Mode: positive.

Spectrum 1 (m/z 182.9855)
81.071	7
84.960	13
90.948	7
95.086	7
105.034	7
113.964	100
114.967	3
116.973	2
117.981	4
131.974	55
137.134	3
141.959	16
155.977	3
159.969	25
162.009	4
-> Likely inorganic or metal-containing ion. Confidence 0.80. Retention time: 3.7 min.

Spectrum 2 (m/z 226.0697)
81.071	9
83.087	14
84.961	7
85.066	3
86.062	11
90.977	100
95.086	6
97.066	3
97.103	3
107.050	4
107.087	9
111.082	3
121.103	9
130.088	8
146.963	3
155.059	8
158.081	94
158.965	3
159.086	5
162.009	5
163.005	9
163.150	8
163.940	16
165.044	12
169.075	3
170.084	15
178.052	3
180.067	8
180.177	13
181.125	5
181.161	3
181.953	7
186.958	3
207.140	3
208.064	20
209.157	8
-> Best ion formula, uncertain: C10H12NO5+. This scan alone may not settle the call. Much of the strong signal is not assigned to this ion. Retention time: 3.7 min.

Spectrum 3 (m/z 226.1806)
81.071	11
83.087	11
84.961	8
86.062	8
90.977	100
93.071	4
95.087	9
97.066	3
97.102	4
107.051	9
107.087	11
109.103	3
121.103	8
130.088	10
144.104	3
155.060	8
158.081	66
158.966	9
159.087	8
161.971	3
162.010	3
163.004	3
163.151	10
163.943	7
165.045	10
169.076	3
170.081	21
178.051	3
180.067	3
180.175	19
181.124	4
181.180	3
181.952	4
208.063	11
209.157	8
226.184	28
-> The ion is C13H24NO2+. This scan alone may not settle the call. Much of the strong signal is not assigned to this ion. Retention time: 3.7 min.

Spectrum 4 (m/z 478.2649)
110.081	5
123.118	9	C9H15+
129.056	6
133.056	13
133.065	100	C9H9O+
147.046	10	C9H7O2+
149.061	6	C9H9O2+
163.040	8	C9H7O3+
202.111	7
212.865	6
370.181	6
433.216	11
-> The ion is C22H40NO10+. This scan alone may not settle the call. Confidence 0.91. Retention time: 3.8 min.

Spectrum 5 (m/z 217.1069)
83.051	9
86.061	21	C4H8NO+
87.045	59
101.060	11
111.045	18
112.077	3
129.056	7
130.087	3
144.103	3
155.070	38
156.076	6
157.028	6
158.081	100	C8H11N2Na+•
159.086	3
172.099	14
172.954	3
173.081	19	C7H10N4Na+ (C2H4O lost)
203.087	3
217.106	34	precursor
-> Best ion formula, uncertain: C9H14N4NaO+. This spectrum alone may not be enough to confirm it. Confidence 0.62. Retention time: 3.8 min.
Structure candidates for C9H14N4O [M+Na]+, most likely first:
- Azimexon, CC(C)(N1CC1C#N)N1CC1C(N)=O (0.42)
- none of these (0.58)

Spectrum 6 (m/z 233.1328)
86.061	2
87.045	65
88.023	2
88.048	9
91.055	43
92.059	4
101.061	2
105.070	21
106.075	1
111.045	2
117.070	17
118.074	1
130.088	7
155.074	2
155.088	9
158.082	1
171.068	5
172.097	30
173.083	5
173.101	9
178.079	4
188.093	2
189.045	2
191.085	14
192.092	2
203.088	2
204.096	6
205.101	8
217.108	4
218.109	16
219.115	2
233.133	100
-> The ion is C18H17+. This scan alone may not settle the call. Retention time: 3.8 min.

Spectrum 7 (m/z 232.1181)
86.061	5	C4H8NO+
87.045	100	C4H7O2+
88.048	5
91.055	8	C7H7+
101.060	3
105.070	5	C8H9+
117.070	5	C9H9+
130.087	3
155.086	2
158.081	7	C7H12NO3+ (C3H6O2 lost)
171.066	4
172.097	50	C8H14NO3+ (C2H4O2 lost)
173.100	6
191.086	4
218.109	3
-> Tentatively 2-[acetyl(2-acetyloxyethyl)amino]ethyl acetate, CC(=O)OCCN(CCOC(C)=O)C(C)=O (C10H17NO5, [M+H]+). Class: Carboxylic acids and derivatives. Confidence 0.51. Retention time: 3.8 min.
Structure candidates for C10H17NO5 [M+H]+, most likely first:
- 2-[acetyl(2-acetyloxyethyl)amino]ethyl acetate, CC(=O)OCCN(CCOC(C)=O)C(C)=O (0.51)
- none of these (0.49)

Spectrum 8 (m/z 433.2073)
81.071	2
83.051	8
90.978	4
101.061	2
111.045	14	C6H7O2+
113.061	2
119.087	2
123.118	4	C9H15+
127.077	5
129.056	4	C6H9O3+
155.070	100	C8H11O3+
156.074	10
173.083	23
202.108	8
217.111	16
218.112	4
389.180	8
433.207	41	precursor
-> Best ion formula, uncertain: C20H33O10+. Another ion of the same compound would help confirm this. Confidence 0.81. Retention time: 3.9 min.

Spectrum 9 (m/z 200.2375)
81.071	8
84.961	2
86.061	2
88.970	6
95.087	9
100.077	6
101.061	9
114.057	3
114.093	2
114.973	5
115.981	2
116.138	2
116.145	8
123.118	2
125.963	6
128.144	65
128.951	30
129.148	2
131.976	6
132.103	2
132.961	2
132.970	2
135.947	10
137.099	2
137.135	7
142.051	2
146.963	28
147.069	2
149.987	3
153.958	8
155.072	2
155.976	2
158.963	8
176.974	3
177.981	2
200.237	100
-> Best ion formula, uncertain: C13H30N+. This scan alone may not settle the call. Retention time: 3.9 min.

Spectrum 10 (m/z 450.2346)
101.061	5
111.045	8	C6H7O2+
123.119	6
127.170	5
155.070	100	C8H11O3+
173.084	23	C11H11NO+•
191.023	5
202.109	6
280.864	5
433.208	87	C20H33O10+ (NH3 lost)
434.218	31	C20H34O10+•
-> Best ion formula, uncertain: C20H36NO10+. Class: Carboxylic acids and derivatives. Confidence 0.88. Retention time: 3.9 min.

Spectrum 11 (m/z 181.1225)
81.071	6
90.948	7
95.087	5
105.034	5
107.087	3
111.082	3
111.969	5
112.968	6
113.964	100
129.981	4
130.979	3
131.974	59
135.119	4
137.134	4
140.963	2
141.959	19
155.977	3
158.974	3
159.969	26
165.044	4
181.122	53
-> The ion is C11H17O2+. This scan alone may not settle the call. Much of the strong signal is not assigned to this ion. Retention time: 3.9 min.

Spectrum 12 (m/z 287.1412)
90.977	29
123.118	3
175.016	100	C6H8O4P+
176.019	9
202.111	4
220.935	11
231.078	25	C10H16O4P+ (C4H8 lost)
232.085	3
-> Best ion formula, uncertain: C14H24O4P+. Confidence 0.64. Retention time: 4.0 min.
Structure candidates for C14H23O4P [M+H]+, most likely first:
- dibutyl phenyl phosphate, CCCCOP(=O)(OCCCC)Oc1ccccc1 (0.38)
- none of these (0.62)

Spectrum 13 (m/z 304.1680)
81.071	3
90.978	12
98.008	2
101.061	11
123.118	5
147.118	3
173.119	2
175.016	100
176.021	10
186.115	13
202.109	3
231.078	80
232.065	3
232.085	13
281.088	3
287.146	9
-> Ranked ion formulas (unconfirmed): C14H27NO4P+, score 0.17. Retention time: 4.0 min.

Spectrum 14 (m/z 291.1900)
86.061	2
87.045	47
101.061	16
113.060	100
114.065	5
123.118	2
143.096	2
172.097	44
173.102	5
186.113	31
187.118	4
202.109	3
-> Low-mass fragments fit 113.060 C6H9O2+, 87.045 C4H7O2+. Retention time: 4.0 min.

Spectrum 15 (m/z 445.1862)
83.050	2
107.087	5	C8H11+
119.086	100	C9H11+
120.089	10
129.056	5	C6H9O3+
133.065	19	C9H9O+
135.082	7	C9H11O+
147.067	7
149.060	17	C9H9O2+
-> C24H29O8+; most likely C24H28O8 as [M+H]+. No structure assigned. Confidence 0.76. Retention time: 4.0 min.

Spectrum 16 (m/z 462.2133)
83.050	5
85.030	3
87.045	3
107.087	4
111.045	10	C6H7O2+
119.086	100	C9H11+
120.091	11
123.118	3
129.056	9	C6H9O3+
133.065	38	C9H9O+
134.069	3
135.083	11
136.085	3
147.047	3
147.065	18	C6H11O4+
149.062	12
165.057	10
202.111	3
264.959	2
-> C24H32NO8+; most likely C24H28O8 as [M+NH4]+. No structure assigned. This scan alone may not settle the call. Confidence 0.90. Retention time: 4.0 min.

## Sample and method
MS platform: Q-Exactive
Run type: blank
Method: Q-Exactive LC-MS/MS
Dataset: 3D-Maize I
